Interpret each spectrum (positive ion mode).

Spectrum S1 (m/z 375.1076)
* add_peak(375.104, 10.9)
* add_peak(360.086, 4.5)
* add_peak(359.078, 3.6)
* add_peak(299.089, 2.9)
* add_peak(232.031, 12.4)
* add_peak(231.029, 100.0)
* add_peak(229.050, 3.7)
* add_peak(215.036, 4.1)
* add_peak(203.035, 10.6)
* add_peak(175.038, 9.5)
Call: Ion C19H19O8+, likely [M+H]+ of C19H18O8; structure open. Estimated probability 0.81. Observed at 6.2 min.
Fragment ions: 175.038 = C10H7O3+; 231.029 = C12H7O5+ (loss of C7H12O3); 375.104 = C19H19O8+ precursor

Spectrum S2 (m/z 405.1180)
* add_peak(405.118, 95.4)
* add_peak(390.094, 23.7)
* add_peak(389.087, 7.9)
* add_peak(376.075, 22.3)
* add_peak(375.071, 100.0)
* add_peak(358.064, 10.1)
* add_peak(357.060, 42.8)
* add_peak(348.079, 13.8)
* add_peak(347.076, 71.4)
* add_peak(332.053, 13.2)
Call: Tentatively 5,7-Dihydroxy-3,6,8,3',4'-pentamethoxyflavone, COc1ccc(-c2oc3c(OC)c(O)c(OC)c(O)c3c(=O)c2OC)cc1OC or a related isomer (C20H20O9, [M+H]+). Estimated probability 0.52. Observed at 6.2 min.
Candidates for C20H20O9 [M+H]+, with the chance of each: COc1ccc(-c2oc3c(OC)c(OC)c(O)c(O)c3c(=O)c2OC)cc1OC (0.16); 5,7-Dihydroxy-3,6,8,3',4'-pentamethoxyflavone, COc1ccc(-c2oc3c(OC)c(O)c(OC)c(O)c3c(=O)c2OC)cc1OC (0.11); 3,5-dihydroxy-6,7,8,3',4'-pentamethoxyflavone, COc1ccc(-c2oc3c(OC)c(OC)c(OC)c(O)c3c(=O)c2O)cc1OC (0.04); none of these (0.69)
Fragment ions: 332.053 = C16H12O8+•; 347.076 = C17H15O8+ (loss of C3H6O); 357.060 = C18H13O8+ (loss of C2H8O); 375.071 = C18H15O9+ (loss of C2H6); 389.087 = C19H17O9+ (loss of CH4); 390.094 = C19H18O9+•; 405.118 = C20H21O9+ precursor

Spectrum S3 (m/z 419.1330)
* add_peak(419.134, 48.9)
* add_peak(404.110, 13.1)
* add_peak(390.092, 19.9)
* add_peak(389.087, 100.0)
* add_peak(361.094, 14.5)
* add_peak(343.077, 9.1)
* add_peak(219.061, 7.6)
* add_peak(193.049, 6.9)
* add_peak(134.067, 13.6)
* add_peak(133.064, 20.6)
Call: Ion formula probably C21H23O9+. Possibly formed in the source. Estimated probability 0.71. Observed at 6.6 min.
Fragment ions: 133.064 = C9H9O+; 193.049 = C10H9O4+; 389.087 = C19H17O9+ (loss of C2H6); 404.110 = C20H20O9+•; 419.134 = C21H23O9+ precursor

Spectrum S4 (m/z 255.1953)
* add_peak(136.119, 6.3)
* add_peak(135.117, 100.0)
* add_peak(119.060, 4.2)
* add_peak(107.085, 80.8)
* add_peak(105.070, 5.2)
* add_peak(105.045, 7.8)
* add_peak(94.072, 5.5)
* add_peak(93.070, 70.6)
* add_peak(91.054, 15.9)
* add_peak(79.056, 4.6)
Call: Ion C15H27O3+, likely [M+H]+ of C15H26O3; structure open. Estimated probability 0.83. Observed at 6.8 min.
Fragment ions: 91.054 = C7H7+ (loss of C8H20O3); 93.070 = C7H9+ (loss of C8H18O3); 105.070 = C8H9+ (loss of C7H18O3); 107.085 = C8H11+ (loss of C7H16O3); 135.117 = C10H15+ (loss of C5H12O3)

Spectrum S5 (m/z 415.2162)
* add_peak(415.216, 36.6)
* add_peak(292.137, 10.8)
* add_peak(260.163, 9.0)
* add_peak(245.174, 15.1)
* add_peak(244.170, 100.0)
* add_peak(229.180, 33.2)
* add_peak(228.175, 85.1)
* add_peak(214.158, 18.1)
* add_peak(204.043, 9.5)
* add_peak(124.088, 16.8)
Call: Ion formula probably C22H31N4O2S+. Estimated probability 0.64. Observed at 7.0 min.
Fragment ions: 124.088 = C6H10N3+; 214.158 = C15H20N+; 228.175 = C16H22N+ (loss of C6H9N3O2S); 244.170 = C16H22NO+ (loss of C6H9N3OS); 292.137 = C16H22NO2S+ (loss of C6H9N3); 415.216 = C22H31N4O2S+ precursor

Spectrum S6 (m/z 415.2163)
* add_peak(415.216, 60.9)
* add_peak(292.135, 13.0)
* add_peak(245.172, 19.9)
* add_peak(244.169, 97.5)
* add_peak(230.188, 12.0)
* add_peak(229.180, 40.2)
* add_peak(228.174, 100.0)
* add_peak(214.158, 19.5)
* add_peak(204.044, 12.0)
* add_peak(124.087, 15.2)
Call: Ion formula probably C22H31N4O2S+. Estimated probability 0.64. Observed at 7.0 min.
Fragment ions: 124.087 = C6H10N3+; 214.158 = C15H20N+; 228.174 = C16H22N+ (loss of C6H9N3O2S); 244.169 = C16H22NO+ (loss of C6H9N3OS); 292.135 = C14H20N4OS+•; 415.216 = C22H31N4O2S+ precursor

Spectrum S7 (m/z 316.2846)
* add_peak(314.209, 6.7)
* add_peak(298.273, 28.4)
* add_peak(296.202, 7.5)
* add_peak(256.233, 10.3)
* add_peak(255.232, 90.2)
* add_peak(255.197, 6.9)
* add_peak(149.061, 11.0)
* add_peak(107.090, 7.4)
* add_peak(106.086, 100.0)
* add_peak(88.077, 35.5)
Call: Ion formula probably C18H38NO3+. This ion alone may not settle the call. Estimated probability 0.67. Observed at 7.1 min.
Fragment ions: 255.232 = C16H31O2+ (loss of C2H7NO)

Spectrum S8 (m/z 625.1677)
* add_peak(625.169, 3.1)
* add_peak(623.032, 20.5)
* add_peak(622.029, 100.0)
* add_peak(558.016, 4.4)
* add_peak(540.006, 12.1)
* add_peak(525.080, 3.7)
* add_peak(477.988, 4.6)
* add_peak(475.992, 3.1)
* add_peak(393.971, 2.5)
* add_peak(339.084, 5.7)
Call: Ion formula probably C33H30NaO11+. This ion alone may not settle the call. Much of the strong signal is not assigned to this ion. Observed at 7.5 min.

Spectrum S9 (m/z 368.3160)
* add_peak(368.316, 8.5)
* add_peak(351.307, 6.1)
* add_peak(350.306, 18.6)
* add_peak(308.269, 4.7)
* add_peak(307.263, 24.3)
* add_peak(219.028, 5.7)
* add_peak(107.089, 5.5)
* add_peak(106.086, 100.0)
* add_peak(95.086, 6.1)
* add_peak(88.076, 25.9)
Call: A weak lead: FA 18:2 amide of diethanolamine, C22H41NO3, [M+H]+. Estimated probability 0.69. Observed at 7.6 min.
Fragment ions: 88.076 = C4H10NO+; 95.086 = C7H11+; 106.086 = C4H12NO2+; 307.263 = C20H35O2+ (loss of C2H7NO); 350.306 = C22H40NO2+ (loss of H2O); 368.316 = C22H42NO3+ precursor

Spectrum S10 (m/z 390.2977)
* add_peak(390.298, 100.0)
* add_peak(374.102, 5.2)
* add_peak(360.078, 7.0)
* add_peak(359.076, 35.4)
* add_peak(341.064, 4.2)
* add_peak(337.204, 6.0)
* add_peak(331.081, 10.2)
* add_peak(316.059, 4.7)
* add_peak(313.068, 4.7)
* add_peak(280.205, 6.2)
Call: Composition C22H41NNaO3+; not identified further. This ion alone may not settle the call. Observed at 7.6 min.

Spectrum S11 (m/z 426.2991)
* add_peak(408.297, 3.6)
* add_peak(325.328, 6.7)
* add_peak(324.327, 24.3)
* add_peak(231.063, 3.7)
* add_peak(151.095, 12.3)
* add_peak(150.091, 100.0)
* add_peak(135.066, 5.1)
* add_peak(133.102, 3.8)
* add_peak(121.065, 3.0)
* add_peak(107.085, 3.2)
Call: Small ions: 150.091 C9H12NO+, 135.066 C6H7N4+. Observed at 7.7 min.

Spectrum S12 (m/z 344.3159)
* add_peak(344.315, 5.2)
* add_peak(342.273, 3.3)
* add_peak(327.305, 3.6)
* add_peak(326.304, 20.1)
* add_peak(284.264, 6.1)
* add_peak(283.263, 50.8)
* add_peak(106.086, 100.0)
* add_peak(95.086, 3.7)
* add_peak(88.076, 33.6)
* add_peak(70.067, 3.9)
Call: [M+H]+ of C20H41NO3; probably N,N-bis(2-hydroxyethyl)hexadecanamide, CCCCCCCCCCCCCCCC(=O)N(CCO)CCO or a near isomer. Likely class: Fatty Acyls. Estimated probability 0.78. Observed at 7.9 min.
Candidates for C20H41NO3 [M+H]+, with the chance of each: N,N-bis(2-hydroxyethyl)hexadecanamide, CCCCCCCCCCCCCCCC(=O)N(CCO)CCO (0.78); none of these (0.22)
Fragment ions: 88.076 = C4H10NO+; 106.086 = C4H12NO2+; 283.263 = C18H35O2+ (loss of C2H7NO); 344.315 = C20H42NO3+ precursor

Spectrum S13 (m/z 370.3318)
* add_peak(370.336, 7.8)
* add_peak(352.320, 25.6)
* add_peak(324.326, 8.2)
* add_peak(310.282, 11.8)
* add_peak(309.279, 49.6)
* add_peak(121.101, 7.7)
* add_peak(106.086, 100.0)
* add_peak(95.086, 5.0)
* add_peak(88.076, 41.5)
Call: Likely the lipid FA 18:1 amide of diethanolamine (C22H43NO3, [M+H]+). Estimated probability 0.90. Observed at 8.0 min.
Fragment ions: 88.076 = C4H10NO+; 95.086 = C7H11+; 106.086 = C4H12NO2+; 121.101 = C9H13+; 309.279 = C20H37O2+ (loss of C2H7NO); 324.326 = C21H42NO+ (loss of CH2O2); 352.320 = C22H42NO2+ (loss of H2O); 370.336 = C22H44NO3+ precursor

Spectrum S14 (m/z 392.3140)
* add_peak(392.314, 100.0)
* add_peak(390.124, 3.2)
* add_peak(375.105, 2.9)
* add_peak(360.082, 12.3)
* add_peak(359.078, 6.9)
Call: Composition C22H43NNaO3+; not identified further. This ion alone may not settle the call. Observed at 8.0 min.

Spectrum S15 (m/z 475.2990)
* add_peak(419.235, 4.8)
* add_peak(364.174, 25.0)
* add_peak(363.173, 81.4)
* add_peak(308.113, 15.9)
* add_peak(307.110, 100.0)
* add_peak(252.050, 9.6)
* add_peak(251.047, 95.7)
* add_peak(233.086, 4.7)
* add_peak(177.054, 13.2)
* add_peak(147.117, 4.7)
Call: Ion C28H44O4P+, likely [M+H]+ of C28H43O4P; structure open. Likely class: Organic phosphoric acids and derivatives. Estimated probability 0.90. Observed at 8.3 min.
Candidates for C28H43O4P [M+H]+, with the chance of each: bis(2,4-ditert-butylphenyl) hydrogen phosphate, CC(C)(C)c1ccc(OP(=O)(O)Oc2ccc(C(C)(C)C)cc2C(C)(C)C)c(C(C)(C)C)c1 (0.30); bis(2,6-ditert-butylphenyl) hydrogen phosphate, CC(C)(C)c1cccc(C(C)(C)C)c1OP(=O)(O)Oc1c(C(C)(C)C)cccc1C(C)(C)C (0.07); CC(C)(C)CC(C)(C)c1ccc(OP(=O)(O)Oc2ccc(C(C)(C)CC(C)(C)C)cc2)cc1 (0.04); bis(3,5-ditert-butylphenyl) hydrogen phosphate, CC(C)(C)c1cc(OP(=O)(O)Oc2cc(C(C)(C)C)cc(C(C)(C)C)c2)cc(C(C)(C)C)c1 (0.03); none of these (0.56)
Fragment ions: 147.117 = C11H15+; 251.047 = C12H12O4P+; 363.173 = C20H28O4P+ (loss of C8H16); 419.235 = C24H36O4P+ (loss of C4H8)

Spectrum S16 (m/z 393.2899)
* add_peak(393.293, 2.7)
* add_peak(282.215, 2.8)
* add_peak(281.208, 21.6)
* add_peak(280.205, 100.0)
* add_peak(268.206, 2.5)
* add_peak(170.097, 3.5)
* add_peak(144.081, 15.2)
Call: Ion formula probably C26H37N2O+. Estimated probability 0.72. Observed at 8.3 min.
Fragment ions: 144.081 = C10H10N+; 280.205 = C20H26N+ (loss of C6H11NO); 393.293 = C26H37N2O+ precursor

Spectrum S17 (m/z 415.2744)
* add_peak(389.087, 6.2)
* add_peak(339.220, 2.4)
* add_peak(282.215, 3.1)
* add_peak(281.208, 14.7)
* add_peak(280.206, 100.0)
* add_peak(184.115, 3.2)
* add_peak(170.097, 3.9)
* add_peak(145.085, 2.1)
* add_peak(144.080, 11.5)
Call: Ion formula probably C28H35N2O+. Estimated probability 0.90. Observed at 8.4 min.
Fragment ions: 280.206 = C20H26N+ (loss of C8H9NO)

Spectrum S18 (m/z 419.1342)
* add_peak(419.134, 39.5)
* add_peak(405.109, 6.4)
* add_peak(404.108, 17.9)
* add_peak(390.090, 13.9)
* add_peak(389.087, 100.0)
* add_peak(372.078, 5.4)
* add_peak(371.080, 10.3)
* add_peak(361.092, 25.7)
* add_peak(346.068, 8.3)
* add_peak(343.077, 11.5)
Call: Tentatively 7-Hydroxy-3,3',4',5,6,8-hexamethoxyflavone, COc1ccc(-c2oc3c(OC)c(O)c(OC)c(OC)c3c(=O)c2OC)cc1OC or a related isomer (C21H22O9, [M+H]+). Estimated probability 0.53. Observed at 8.7 min.
Candidates for C21H22O9 [M+H]+, with the chance of each: COc1ccc(-c2oc3c(OC)c(OC)c(OC)c(O)c3c(=O)c2OC)cc1OC (0.30); Natsudaidain, COc1ccc(-c2oc3c(OC)c(OC)c(OC)c(OC)c3c(=O)c2O)cc1OC (0.07); 7-Hydroxy-3,3',4',5,6,8-hexamethoxyflavone, COc1ccc(-c2oc3c(OC)c(O)c(OC)c(OC)c3c(=O)c2OC)cc1OC (0.05); Gardenin A, COc1cc(-c2cc(=O)c3c(O)c(OC)c(OC)c(OC)c3o2)cc(OC)c1OC (0.03); none of these (0.55)
Fragment ions: 361.092 = C18H17O8+ (loss of C3H6O); 389.087 = C19H17O9+ (loss of C2H6); 419.134 = C21H23O9+ precursor

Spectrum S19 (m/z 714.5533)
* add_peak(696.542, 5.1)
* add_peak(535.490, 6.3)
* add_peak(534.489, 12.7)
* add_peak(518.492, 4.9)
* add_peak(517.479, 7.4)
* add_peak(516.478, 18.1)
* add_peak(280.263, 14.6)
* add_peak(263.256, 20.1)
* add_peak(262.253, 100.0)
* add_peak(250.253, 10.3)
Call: A weak lead: HexCer 34:2;O3, C40H75NO9, [M+H]+. Estimated probability 0.53. Observed at 10.0 min.
Fragment ions: 250.253 = C17H32N+; 262.253 = C18H32N+; 280.263 = C18H34NO+; 516.478 = C34H62NO2+ (loss of C6H14O7); 518.492 = C34H64NO2+ (loss of C6H12O7); 534.489 = C34H64NO3+ (loss of C6H12O6); 696.542 = C40H74NO8+ (loss of H2O)

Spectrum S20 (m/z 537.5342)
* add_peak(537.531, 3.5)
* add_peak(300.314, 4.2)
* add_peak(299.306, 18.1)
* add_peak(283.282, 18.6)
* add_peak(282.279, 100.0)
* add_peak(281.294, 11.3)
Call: Tentatively N-[2-(hexadecanoylamino)ethyl]hexadecanamide, CCCCCCCCCCCCCCCC(=O)NCCNC(=O)CCCCCCCCCCCCCCC or a related isomer (C34H68N2O2, [M+H]+). Estimated probability 0.68. Observed at 12.0 min.
Candidates for C34H68N2O2 [M+H]+, with the chance of each: N-[2-(hexadecanoylamino)ethyl]hexadecanamide, CCCCCCCCCCCCCCCC(=O)NCCNC(=O)CCCCCCCCCCCCCCC (0.68); none of these (0.32)
Fragment ions: 281.294 = C18H37N2+; 282.279 = C18H36NO+; 299.306 = C18H39N2O+; 537.531 = C34H69N2O2+ precursor

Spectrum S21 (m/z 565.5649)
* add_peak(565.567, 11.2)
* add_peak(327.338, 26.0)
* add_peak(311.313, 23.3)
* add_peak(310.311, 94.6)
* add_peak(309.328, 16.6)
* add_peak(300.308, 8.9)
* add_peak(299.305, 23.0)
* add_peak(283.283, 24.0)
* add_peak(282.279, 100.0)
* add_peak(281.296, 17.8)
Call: Tentatively N-[2-(hexadecanoylamino)ethyl]octadecanamide, CCCCCCCCCCCCCCCCCC(=O)NCCNC(=O)CCCCCCCCCCCCCCC or a related isomer (C36H72N2O2, [M+H]+). Estimated probability 0.64. Observed at 13.1 min.
Candidates for C36H72N2O2 [M+H]+, with the chance of each: N-[2-(hexadecanoylamino)ethyl]octadecanamide, CCCCCCCCCCCCCCCCCC(=O)NCCNC(=O)CCCCCCCCCCCCCCC (0.64); none of these (0.36)
Fragment ions: 281.296 = C18H37N2+; 282.279 = C18H36NO+; 299.305 = C18H39N2O+; 310.311 = C20H40NO+; 565.567 = C36H73N2O2+ precursor

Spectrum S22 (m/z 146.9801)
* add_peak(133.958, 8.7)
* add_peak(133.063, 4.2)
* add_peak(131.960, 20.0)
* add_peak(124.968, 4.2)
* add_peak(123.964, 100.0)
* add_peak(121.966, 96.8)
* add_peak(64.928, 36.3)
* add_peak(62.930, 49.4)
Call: Reads as inorganic or metal-containing ion. Estimated probability 0.80. Observed at 13.1 min.

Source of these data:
Source given for the study: food metagenome
Acquired on: maXis
Material: food
Extract: ethanol-water
Method: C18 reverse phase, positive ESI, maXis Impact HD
Dataset: GFOP - Food - Plate1-26;28
Repository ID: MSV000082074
